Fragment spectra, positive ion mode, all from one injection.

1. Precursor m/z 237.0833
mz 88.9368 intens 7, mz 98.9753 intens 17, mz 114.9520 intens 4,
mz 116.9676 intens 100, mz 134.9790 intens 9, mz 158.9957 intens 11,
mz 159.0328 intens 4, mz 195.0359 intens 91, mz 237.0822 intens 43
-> Likely calcium adduct ion: CaC8H21O3S+. RT = 0.1 min

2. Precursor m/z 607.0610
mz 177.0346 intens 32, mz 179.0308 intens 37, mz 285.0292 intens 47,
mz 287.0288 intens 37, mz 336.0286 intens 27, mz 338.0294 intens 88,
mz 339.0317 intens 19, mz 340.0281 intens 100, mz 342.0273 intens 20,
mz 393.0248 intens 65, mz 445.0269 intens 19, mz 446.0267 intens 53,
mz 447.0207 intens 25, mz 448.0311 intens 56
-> Reads as inorganic or metal-containing ion. A better scan would help confirm this. RT = 0.4 min

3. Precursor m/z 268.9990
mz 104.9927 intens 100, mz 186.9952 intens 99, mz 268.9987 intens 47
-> Likely salt cluster ion: C6H9O6Na4+. A better scan would help confirm this. RT = 0.4 min

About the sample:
Species: Homo sapiens
Study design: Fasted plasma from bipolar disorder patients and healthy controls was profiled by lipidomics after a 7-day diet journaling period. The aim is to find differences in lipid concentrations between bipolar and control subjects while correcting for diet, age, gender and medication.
Sample metadata: clinical group: healthy control; material: fasted plasma; method: positive mode QTOF
Data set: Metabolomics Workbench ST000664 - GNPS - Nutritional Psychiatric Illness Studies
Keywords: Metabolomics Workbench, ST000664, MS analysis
